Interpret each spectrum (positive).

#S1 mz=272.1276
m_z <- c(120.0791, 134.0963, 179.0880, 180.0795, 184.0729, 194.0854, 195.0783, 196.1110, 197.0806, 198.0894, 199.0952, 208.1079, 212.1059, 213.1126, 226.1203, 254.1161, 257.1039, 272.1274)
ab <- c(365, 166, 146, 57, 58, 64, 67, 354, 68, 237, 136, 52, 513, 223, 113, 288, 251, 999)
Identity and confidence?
C16H18NO3+; most likely C16H17NO3 as [M+H]+. No structure assigned. Eluted at 4.8 min.
Annotated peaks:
  120.0791 = C8H10N+
  134.0963 = C9H12N+
  180.0795 = C13H10N+ (C3H8O3 lost)
  195.0783 = C14H11O+ (C2H7NO2 lost)
  196.1110 = C14H14N+ (C2H4O3 lost)
  198.0894 = C13H12NO+ (C3H6O2 lost)
  208.1079 = C12H16O3+•
  212.1059 = C14H14NO+ (C2H4O2 lost)
  213.1126 = C14H15NO+•
  226.1203 = C15H16NO+ (CH2O2 lost)
  254.1161 = C16H16NO2+ (H2O lost)
  257.1039 = C15H15NO3+•
  272.1274 = precursor

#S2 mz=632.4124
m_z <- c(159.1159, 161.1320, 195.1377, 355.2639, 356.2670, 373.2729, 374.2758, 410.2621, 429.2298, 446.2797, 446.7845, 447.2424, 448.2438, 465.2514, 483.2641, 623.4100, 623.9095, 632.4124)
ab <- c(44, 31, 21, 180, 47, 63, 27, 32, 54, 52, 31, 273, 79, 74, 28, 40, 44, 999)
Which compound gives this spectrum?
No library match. No formula scored well. Small ions: 161.1320 C12H17+, 159.1159 C12H15+. Eluted at 5.0 min.

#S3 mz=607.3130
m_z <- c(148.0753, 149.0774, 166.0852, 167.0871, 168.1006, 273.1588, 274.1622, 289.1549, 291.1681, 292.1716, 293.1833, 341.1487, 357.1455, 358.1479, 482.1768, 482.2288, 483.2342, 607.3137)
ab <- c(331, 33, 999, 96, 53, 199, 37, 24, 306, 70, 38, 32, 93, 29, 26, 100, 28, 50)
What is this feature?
C33H43N4O7+; most likely C33H42N4O7 as [M+H]+. No structure assigned. Eluted at 4.8 min.
Annotated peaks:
  148.0753 = C9H10NO+
  166.0852 = C9H12NO2+
  168.1006 = C9H14NO2+
  273.1588 = C16H21N2O2+
  291.1681 = C16H23N2O3+
  357.1455 = C24H21O3+
  482.2288 = C31H32NO4+
  607.3137 = precursor

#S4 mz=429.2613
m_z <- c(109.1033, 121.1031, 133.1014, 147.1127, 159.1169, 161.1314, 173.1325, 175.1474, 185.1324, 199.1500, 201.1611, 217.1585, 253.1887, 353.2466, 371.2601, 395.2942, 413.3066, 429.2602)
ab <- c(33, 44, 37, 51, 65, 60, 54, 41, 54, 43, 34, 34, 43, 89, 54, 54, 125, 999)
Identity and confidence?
Tentative composition C24H38NaO5+. Eluted at 4.9 min.

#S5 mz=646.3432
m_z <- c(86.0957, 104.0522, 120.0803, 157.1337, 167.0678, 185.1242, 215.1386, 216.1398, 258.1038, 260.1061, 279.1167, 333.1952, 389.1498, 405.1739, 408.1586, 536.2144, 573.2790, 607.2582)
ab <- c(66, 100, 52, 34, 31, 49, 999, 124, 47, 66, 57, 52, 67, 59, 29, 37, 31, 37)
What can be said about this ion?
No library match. No formula scored well. Small ions: 120.0803 C8H10N+, 86.0957 C5H12N+. Eluted at 4.7 min.

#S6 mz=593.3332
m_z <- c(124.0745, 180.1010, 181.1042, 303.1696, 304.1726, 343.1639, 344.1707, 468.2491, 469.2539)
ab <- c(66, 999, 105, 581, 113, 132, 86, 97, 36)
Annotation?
[M+H]+ of C33H44N4O6; best candidate, uncertain: Urobilinogen, CCC1=C(C)C(Cc2[nH]c(Cc3[nH]c(CC4NC(=O)C(C)=C4CC)c(C)c3CCC(=O)O)c(CCC(=O)O)c2C)NC1=O. Likely class: Tetrapyrroles and derivatives. Eluted at 5.4 min.
Annotated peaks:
  124.0745 = C7H10NO+
  180.1010 = C10H14NO2+
  303.1696 = C17H23N2O3+
  343.1639 = C19H23N2O4+
Candidates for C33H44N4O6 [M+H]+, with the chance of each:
  Urobilinogen, CCC1=C(C)C(Cc2[nH]c(Cc3[nH]c(CC4NC(=O)C(C)=C4CC)c(C)c3CCC(=O)O)c(CCC(=O)O)c2C)NC1=O: 65%
  CCC1=C(C)C(Cc2[nH]c(Cc3[nH]c(CC4NC(=O)C(CC)=C4C)c(C)c3CCC(=O)O)c(CCC(=O)O)c2C)NC1=O: 6%
  other: 29%

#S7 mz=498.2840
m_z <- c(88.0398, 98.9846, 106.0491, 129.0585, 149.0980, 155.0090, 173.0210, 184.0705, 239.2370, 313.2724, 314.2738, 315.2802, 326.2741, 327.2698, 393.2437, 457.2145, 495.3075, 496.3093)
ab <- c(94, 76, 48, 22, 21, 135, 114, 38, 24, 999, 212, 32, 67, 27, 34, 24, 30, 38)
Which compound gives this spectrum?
Tentative composition C22H45NO9P+. Likely class: Glycerophospholipids. This scan alone may not settle the call. Eluted at 6.4 min.
Annotated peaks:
  106.0491 = C3H8NO3+
  155.0090 = C3H8O5P+
  313.2724 = C19H37O3+

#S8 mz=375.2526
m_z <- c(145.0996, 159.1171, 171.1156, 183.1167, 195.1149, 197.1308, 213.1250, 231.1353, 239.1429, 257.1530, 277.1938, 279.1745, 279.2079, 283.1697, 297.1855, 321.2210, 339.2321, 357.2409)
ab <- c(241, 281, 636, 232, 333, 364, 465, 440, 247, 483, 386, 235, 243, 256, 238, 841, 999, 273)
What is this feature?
The ion is C23H35O4+. Likely class: Steroids and steroid derivatives. Eluted at 4.5 min.
Annotated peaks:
  145.0996 = C11H13+
  171.1156 = C13H15+
  183.1167 = C14H15+
  195.1149 = C15H15+
  197.1308 = C15H17+
  213.1250 = C15H17O+
  231.1353 = C15H19O2+
  257.1530 = C17H21O2+
  277.1938 = C21H25+ (C2H10O4 lost)
  279.2079 = C21H27+ (C2H8O4 lost)
  321.2210 = C23H29O+ (3 H2O lost)
  357.2409 = C23H33O3+ (H2O lost)
Candidates, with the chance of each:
  CC(CC(=O)O)C1CCC2C3C(=O)CC4CC(O)CCC4(C)C3CC(O)C12C as [M+H-H2O]+: 40%
  CC12CCC(O)CC1CCC1C2CC(O)C2(C)C(C3=CC(=O)OC3)CCC12 as [M+H]+: 7%
  Digitoxigenin, CC12CCC(O)CC1CCC1C2CCC2(C)C(C3=CC(=O)OC3)CCC12O as [M+H]+: 4%
  CC12CCC(O)CC1CC(=O)C1C2CC(O)C2(C)C(CCCC(=O)O)CCC12 as [M+H-H2O]+: 3%
  other: 46%

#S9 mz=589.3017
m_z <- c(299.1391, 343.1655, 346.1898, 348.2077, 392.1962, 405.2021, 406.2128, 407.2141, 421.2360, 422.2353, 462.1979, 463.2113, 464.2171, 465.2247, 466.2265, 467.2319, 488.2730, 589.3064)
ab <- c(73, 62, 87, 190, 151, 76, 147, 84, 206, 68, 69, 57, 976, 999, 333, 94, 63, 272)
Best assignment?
C33H41N4O6+; most likely C33H40N4O6 as [M+H]+. No structure assigned. Likely class: Tetrapyrroles and derivatives. Eluted at 4.6 min.
Annotated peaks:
  346.1898 = C22H24N3O+
  348.2077 = C24H28O2+•
  407.2141 = C21H31N2O6+
  462.1979 = C26H28N3O5+
  465.2247 = C28H33O6+
Candidates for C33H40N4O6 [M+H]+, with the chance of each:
  CC=C1C(=CC2=NC(=Cc3[nH]c(CC4NC(=O)C(CC)=C4C)c(C)c3CCC(=O)O)C(CCC(=O)O)=C2C)NC(=O)C1C (in silico): 13%
  other: 87%

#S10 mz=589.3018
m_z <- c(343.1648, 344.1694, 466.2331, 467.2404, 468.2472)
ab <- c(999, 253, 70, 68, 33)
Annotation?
[M+H]+ of C33H40N4O6; best candidate, uncertain: C=CC1=C(C)C(CC2=NC(=Cc3[nH]c(CC4NC(=O)C(C)=C4CC)c(C)c3CCC(=O)O)C(CCC(=O)O)=C2C)NC1=O. Eluted at 4.1 min.
Annotated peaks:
  343.1648 = C19H23N2O4+
Candidates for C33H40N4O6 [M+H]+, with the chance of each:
  C=CC1=C(C)C(CC2=NC(=Cc3[nH]c(CC4NC(=O)C(C)=C4CC)c(C)c3CCC(=O)O)C(CCC(=O)O)=C2C)NC1=O: 55%
  other: 45%

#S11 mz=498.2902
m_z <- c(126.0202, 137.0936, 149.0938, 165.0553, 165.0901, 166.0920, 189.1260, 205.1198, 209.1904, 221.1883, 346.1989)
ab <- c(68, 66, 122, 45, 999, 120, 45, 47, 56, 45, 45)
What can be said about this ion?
Tentative composition C26H44NO6S+. This scan alone may not settle the call. Eluted at 5.7 min.
Annotated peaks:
  126.0202 = C2H8NO3S+
  165.0901 = C10H13O2+
  189.1260 = C13H17O+
  221.1883 = C15H25O+
  346.1989 = C20H28NO4+

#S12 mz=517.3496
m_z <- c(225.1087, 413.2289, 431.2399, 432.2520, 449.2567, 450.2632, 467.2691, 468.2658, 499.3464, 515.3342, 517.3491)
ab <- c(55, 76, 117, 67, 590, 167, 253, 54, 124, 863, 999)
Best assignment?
Tentative composition C29H50NaO6+. This scan alone may not settle the call. Eluted at 5.9 min.

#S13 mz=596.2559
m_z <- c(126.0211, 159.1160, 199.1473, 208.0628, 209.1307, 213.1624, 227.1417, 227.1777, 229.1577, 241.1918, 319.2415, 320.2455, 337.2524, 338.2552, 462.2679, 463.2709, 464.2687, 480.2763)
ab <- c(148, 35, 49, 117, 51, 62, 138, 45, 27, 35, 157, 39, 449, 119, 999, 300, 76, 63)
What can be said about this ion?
Tentatively 3-Sulfocholyltaurine, CC(CCC(=O)NCCS(=O)(=O)O)C1CCC2C3C(O)CC4CC(OS(=O)(=O)O)CCC4(C)C3CC(O)C12C or a related isomer (C26H45NO10S2, [M+H]+). Likely class: Steroids and steroid derivatives. Eluted at 3.9 min.
Annotated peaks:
  126.0211 = C2H8NO3S+
  199.1473 = C15H19+
  208.0628 = C7H14NO4S+
  209.1307 = C16H17+
  213.1624 = C16H21+
  227.1417 = C16H19O+
  227.1777 = C17H23+
  319.2415 = C24H31+
Candidates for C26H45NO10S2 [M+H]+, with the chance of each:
  3-Sulfocholyltaurine, CC(CCC(=O)NCCS(=O)(=O)O)C1CCC2C3C(O)CC4CC(OS(=O)(=O)O)CCC4(C)C3CC(O)C12C: 40%
  CC(CCC(=O)NCCS(=O)(=O)O)C1CCC2C3C(OS(=O)(=O)O)CC4CC(O)CCC4(C)C3CC(O)C12C: 13%
  CC(CCC(=O)NCCS(=O)(=O)O)C1CCC2C3C(OS(=O)(=O)O)C(O)C4CC(O)CCC4(C)C3CCC12C: 6%
  other: 41%

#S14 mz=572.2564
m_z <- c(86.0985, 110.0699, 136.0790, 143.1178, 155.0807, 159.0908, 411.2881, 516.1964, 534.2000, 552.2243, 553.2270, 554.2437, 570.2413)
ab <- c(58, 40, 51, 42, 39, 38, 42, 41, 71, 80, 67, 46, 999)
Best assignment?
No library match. Candidate ion formulas, none certain: C33H38N3O4S+ (66% of fragment height). Eluted at 4.1 min.

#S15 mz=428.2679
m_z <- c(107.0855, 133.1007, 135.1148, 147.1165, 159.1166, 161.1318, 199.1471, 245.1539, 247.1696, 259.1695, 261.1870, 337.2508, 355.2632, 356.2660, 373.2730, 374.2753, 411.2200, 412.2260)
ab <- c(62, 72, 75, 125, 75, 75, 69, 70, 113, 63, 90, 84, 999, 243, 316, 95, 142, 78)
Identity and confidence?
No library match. No formula scored well. Small ions: 161.1318 C12H17+, 159.1166 C12H15+, 147.1165 C11H15+, 133.1007 C10H13+, 107.0855 C8H11+. Eluted at 5.2 min.

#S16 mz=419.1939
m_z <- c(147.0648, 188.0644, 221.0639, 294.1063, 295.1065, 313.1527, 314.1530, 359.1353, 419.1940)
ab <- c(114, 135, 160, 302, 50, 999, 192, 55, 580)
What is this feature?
Tentative composition C23H28N2NaO4+. Eluted at 4.8 min.
Annotated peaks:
  147.0648 = C6H11O4+
  221.0639 = C9H12NNaO4+•
  314.1530 = C22H20NO+
  359.1353 = C20H20N2NaO3+ (C3H8O lost)
  419.1940 = precursor

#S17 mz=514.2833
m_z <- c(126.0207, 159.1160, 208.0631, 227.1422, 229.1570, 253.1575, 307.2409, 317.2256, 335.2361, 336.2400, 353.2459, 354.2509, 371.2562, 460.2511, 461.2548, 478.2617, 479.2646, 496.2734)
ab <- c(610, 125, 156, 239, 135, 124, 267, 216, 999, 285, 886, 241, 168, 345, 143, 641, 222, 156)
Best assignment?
[M+H]+ of C26H43NO7S; best candidate, uncertain: 7-oxo-taurodeoxycholate, CC(CCC(=O)NCCS(=O)(=O)O)C1CCC2C3C(=O)CC4CC(O)CCC4(C)C3CC(O)C12C. Likely class: Steroids and steroid derivatives. Eluted at 4.1 min.
Annotated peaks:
  126.0207 = C2H8NO3S+
  159.1160 = C12H15+
  208.0631 = C7H14NO4S+
  227.1422 = C16H19O+
  229.1570 = C16H21O+
  253.1575 = C18H21O+
  307.2409 = C23H31+
  317.2256 = C24H29+
  335.2361 = C24H31O+
  353.2459 = C24H33O2+
  371.2562 = C24H35O3+
  460.2511 = C26H38NO4S+ (3 H2O lost)
  478.2617 = C26H40NO5S+ (2 H2O lost)
Candidates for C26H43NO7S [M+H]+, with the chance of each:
  7-oxo-taurodeoxycholate, CC(CCC(=O)NCCS(=O)(=O)O)C1CCC2C3C(=O)CC4CC(O)CCC4(C)C3CC(O)C12C: 69%
  other: 31%

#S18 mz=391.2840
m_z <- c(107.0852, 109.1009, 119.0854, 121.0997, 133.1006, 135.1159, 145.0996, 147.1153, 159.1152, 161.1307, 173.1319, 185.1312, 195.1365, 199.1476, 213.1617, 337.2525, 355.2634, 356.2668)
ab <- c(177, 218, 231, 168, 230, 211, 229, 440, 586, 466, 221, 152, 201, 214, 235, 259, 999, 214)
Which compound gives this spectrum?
C24H39O4+; most likely C24H38O4 as [M+H]+. No structure assigned. Likely class: Steroids and steroid derivatives. Eluted at 4.8 min.
Annotated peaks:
  107.0852 = C8H11+
  109.1009 = C8H13+
  119.0854 = C9H11+
  121.0997 = C9H13+
  133.1006 = C10H13+
  135.1159 = C10H15+
  145.0996 = C11H13+
  147.1153 = C11H15+
  159.1152 = C12H15+
  161.1307 = C12H17+
  173.1319 = C13H17+
  185.1312 = C14H17+
  195.1365 = C12H19O2+
  199.1476 = C15H19+
  213.1617 = C16H21+
  337.2525 = C24H33O+ (3 H2O lost)
Candidates, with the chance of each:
  CC(CCC(=O)O)C1CCC2C3CC(=O)C4CC(O)CCC4(C)C3CCC12C as [M+H]+: 16%
  3beta,7beta-Dihydroxychol-5-en-24-oic Acid, CC(CCC(=O)O)C1CCC2C3C(O)C=C4CC(O)CCC4(C)C3CCC12C as [M+H]+: 6%
  Muricholic acid, CC(CCC(=O)O)C1CCC2C3C(O)C(O)C4CC(O)CCC4(C)C3CCC12C as [M+H-H2O]+: 4%
  12alpha-hydroxy-3-oxo-5beta-cholan-24-oate, CC(CCC(=O)O)C1CCC2C3CCC4CC(=O)CCC4(C)C3CC(O)C12C as [M+H]+: 4%
  other: 70%

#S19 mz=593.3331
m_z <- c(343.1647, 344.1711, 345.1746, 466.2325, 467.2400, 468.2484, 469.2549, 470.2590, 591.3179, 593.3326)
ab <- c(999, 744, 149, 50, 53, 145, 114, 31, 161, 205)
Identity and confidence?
C33H45N4O6+; most likely C33H44N4O6 as [M+H]+. No structure assigned. Likely class: Tetrapyrroles and derivatives. Eluted at 4.1 min.
Annotated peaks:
  343.1647 = C19H23N2O4+
  344.1711 = C19H24N2O4+•
  467.2400 = C28H35O6+
  469.2549 = C28H37O6+
  593.3326 = precursor
Candidates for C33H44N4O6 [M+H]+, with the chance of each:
  CCC1=C(C)C(=O)NC1CC1=NC(=Cc2[nH]c(CC3NC(=O)C(CC)C3C)c(C)c2CCC(=O)O)C(CCC(=O)O)=C1C (in silico): 12%
  CCC=C(C)C(Cc1[nH]c(C=C2N=C(CC3NC(=O)C(C)=C3CC)C(C)=C2CCC(=O)O)c(CCC(=O)O)c1C)NC=O: 4%
  other: 84%

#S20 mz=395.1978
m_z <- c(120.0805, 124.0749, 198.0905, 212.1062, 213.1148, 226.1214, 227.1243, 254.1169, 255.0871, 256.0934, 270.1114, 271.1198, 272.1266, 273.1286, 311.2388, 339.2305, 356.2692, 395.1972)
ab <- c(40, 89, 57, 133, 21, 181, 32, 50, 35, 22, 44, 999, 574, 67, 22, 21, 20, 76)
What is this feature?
C23H27N2O4+; most likely C23H26N2O4 as [M+H]+. No structure assigned. This scan alone may not settle the call. Eluted at 4.6 min.
Annotated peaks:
  124.0749 = C7H10NO+
  198.0905 = C13H12NO+
  212.1062 = C14H14NO+
  226.1214 = C15H16NO+
  254.1169 = C16H16NO2+
  270.1114 = C16H16NO3+
  271.1198 = C16H17NO3+•
  272.1266 = C16H18NO3+
  395.1972 = precursor

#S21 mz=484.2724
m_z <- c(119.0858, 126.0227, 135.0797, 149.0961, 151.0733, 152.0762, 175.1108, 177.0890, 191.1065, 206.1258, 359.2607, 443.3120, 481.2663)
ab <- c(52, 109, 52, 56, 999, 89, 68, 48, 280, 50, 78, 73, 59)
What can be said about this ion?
The ion is C25H42NO6S+. This scan alone may not settle the call. Much of the strong signal is not assigned to this ion. Eluted at 5.5 min.

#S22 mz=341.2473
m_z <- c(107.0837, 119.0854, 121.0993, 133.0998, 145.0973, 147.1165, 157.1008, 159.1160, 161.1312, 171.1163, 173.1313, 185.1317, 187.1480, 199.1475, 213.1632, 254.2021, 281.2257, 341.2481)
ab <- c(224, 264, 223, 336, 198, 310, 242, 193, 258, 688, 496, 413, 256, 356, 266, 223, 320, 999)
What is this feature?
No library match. Candidate ion formulas, none certain: C23H33O2+ (79% of fragment height). Assuming C23H33O2+: peaks explained: 281.2257 C21H29+, 213.1632 C16H21+, 199.1475 C15H19+, 187.1480 C14H19+, 185.1317 C14H17+, 173.1313 C13H17+, 171.1163 C13H15+, 161.1312 C12H17+, 159.1160 C12H15+, 157.1008 C12H13+, 147.1165 C11H15+, 133.0998 C10H13+, 119.0854 C9H11+. Losses from the precursor: C2H4O2 to 281.2257. Eluted at 4.9 min.

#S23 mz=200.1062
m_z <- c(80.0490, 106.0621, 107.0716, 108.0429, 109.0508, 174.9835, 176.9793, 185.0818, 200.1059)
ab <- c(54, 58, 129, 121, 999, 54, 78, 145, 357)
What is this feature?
Tentatively 3-(4-methylanilino)phenol, Cc1ccc(Nc2cccc(O)c2)cc1 or a related isomer (C13H13NO, [M+H]+). Likely class: Benzene and substituted derivatives. Eluted at 5.1 min.
Annotated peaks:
  80.0490 = C5H6N+
  107.0716 = C7H9N+•
  108.0429 = C6H6NO+ (C7H8 lost)
  109.0508 = C6H7NO+•
  185.0818 = C12H11NO+•
  200.1059 = precursor

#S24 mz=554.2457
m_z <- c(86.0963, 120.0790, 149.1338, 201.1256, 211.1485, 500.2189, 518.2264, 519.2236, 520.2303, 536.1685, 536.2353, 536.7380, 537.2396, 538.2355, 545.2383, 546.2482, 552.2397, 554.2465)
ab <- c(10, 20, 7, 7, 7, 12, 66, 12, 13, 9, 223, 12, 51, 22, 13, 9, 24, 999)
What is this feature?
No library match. Candidate ion formulas, none certain: C30H34F2N3O5+ (47% of fragment height). Eluted at 4.0 min.

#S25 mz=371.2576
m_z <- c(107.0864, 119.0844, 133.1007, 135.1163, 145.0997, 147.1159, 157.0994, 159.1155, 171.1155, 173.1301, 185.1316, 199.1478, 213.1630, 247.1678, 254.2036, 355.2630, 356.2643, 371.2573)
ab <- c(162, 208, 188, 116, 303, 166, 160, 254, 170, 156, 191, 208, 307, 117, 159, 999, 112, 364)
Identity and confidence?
The ion is C24H35O3+. Eluted at 4.6 min.
Annotated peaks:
  119.0844 = C9H11+
  133.1007 = C10H13+
  135.1163 = C10H15+
  145.0997 = C11H13+
  147.1159 = C11H15+
  157.0994 = C12H13+
  159.1155 = C12H15+
  171.1155 = C13H15+
  185.1316 = C14H17+
  199.1478 = C15H19+
  213.1630 = C16H21+
  247.1678 = C16H23O2+
  371.2573 = precursor

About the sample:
Source: Mus musculus
Mass spectrometer: impact
Method: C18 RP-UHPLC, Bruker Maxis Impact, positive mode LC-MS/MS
